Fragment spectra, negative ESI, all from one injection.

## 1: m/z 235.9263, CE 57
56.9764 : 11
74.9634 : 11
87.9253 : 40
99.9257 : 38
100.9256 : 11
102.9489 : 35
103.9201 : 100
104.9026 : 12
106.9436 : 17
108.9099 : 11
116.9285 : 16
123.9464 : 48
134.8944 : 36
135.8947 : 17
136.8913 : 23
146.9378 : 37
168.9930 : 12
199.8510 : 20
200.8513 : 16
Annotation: Reads as inorganic or metal-containing ion. (p = 0.80). Retention time: 438 s.

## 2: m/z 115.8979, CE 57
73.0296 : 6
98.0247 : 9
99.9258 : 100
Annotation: No formula scored well. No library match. The spectrum may be mixed. Retention time: 438 s.

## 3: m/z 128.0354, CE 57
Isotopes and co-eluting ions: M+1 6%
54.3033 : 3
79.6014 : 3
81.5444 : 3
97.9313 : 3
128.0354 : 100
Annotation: Composition C5H6NO3-; not identified further. A better scan would help confirm this. Retention time: 438 s.

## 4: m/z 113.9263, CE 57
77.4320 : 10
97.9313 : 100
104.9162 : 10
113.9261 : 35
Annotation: Reads as inorganic or metal-containing ion. A better scan would help confirm this. (p = 0.78). Retention time: 440 s.

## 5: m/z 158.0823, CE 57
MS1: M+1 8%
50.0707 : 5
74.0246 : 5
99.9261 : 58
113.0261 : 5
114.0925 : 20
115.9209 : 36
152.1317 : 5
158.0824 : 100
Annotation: Reads as inorganic or metal-containing ion. (p = 0.80). Retention time: 440 s.

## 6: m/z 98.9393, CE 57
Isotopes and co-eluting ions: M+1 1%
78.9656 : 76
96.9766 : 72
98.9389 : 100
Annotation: Reads as inorganic or metal-containing ion. A better scan would help confirm this. (p = 0.78). Retention time: 441 s.

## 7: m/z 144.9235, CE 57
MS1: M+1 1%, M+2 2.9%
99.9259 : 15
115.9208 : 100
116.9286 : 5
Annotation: Reads as inorganic or metal-containing ion. (p = 0.80). Retention time: 442 s.

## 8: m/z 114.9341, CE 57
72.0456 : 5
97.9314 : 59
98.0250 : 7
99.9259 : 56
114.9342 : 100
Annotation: No formula scored well. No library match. Retention time: 442 s.

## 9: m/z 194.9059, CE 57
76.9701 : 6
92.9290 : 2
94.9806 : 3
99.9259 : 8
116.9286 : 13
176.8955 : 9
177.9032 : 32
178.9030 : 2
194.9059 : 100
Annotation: Reads as inorganic or metal-containing ion. (p = 0.80). Retention time: 442 s.

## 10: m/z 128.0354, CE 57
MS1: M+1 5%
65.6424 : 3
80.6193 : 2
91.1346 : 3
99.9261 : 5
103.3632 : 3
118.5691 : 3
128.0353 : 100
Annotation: Composition C5H6NO3-; not identified further. A better scan would help confirm this. Retention time: 443 s.

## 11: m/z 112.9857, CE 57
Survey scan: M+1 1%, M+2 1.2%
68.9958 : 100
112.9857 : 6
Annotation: Precursor loses CO2 to 68.9958. [M-H]- of C2HF3O2; best candidate, uncertain: Trifluoroacetic acid, O=C(O)C(F)(F)F. Class: Carboxylic acids and derivatives. A better scan would help confirm this. (p = 0.59). Retention time: 444 s.
Candidates for C2HF3O2 [M-H]-, with the chance of each: Trifluoroacetic acid, O=C(O)C(F)(F)F (0.59); 2,2-difluoro-2-hydroxyacetyl fluoride, O=C(F)C(O)(F)F (0.06); 3,3,4-trifluorodioxetane, FC1OOC1(F)F (0.05); none of these (0.30)

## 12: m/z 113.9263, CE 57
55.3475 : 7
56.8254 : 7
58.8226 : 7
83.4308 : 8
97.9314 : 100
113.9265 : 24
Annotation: Reads as inorganic or metal-containing ion. A better scan would help confirm this. (p = 0.72). Retention time: 444 s.

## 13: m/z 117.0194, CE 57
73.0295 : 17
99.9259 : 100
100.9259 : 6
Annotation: Composition C4H5O4-; not identified further. The spectrum may be mixed. Retention time: 447 s.

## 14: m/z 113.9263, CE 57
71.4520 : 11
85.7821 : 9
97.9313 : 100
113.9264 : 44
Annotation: Reads as inorganic or metal-containing ion. A better scan would help confirm this. (p = 0.78). Retention time: 449 s.

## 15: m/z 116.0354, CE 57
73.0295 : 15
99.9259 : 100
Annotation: Composition C4H6NO3-; not identified further. Much of the strong signal is not assigned to this ion. The spectrum may be mixed. Retention time: 453 s.

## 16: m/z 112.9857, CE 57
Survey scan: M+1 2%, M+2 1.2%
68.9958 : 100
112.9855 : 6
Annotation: Precursor loses CO2 to 68.9958. [M-H]- of C2HF3O2; best candidate, uncertain: Trifluoroacetic acid, O=C(O)C(F)(F)F. Class: Carboxylic acids and derivatives. A better scan would help confirm this. (p = 0.55). Retention time: 453 s.
Candidates for C2HF3O2 [M-H]-, with the chance of each: Trifluoroacetic acid, O=C(O)C(F)(F)F (0.55); 2,2-difluoro-2-hydroxyacetyl fluoride, O=C(F)C(O)(F)F (0.08); none of these (0.37)

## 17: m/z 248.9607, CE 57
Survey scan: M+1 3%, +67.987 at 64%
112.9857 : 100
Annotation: Reads as inorganic or metal-containing ion. (p = 0.65). Retention time: 456 s.

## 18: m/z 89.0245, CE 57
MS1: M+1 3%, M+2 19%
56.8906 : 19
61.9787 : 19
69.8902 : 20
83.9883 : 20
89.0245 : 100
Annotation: Best ion formula, uncertain: C3H5O3-. Retention time: 456 s.

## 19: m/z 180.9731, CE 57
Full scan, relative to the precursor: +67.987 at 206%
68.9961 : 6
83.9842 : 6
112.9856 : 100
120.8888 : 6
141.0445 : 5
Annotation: [M-H+HCOONa]- of C2HF3O2, probably Trifluoroacetic acid, O=C(O)C(F)(F)F. Another ion of the same compound would help confirm this. (p = 0.77). Retention time: 458 s.

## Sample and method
Study organism: Eggerthella lenta
Acquired on: Thermo Q Exactive HF hybrid Orbitrap
Sample metadata: chromatography: HILIC; ACQUITY UPLC BEH Amide (150 x 2.1mm,1.7um); strain: 2243; arg group: HR; material: Bacterial culture supernatant; time point: TP4; time: 56
Project: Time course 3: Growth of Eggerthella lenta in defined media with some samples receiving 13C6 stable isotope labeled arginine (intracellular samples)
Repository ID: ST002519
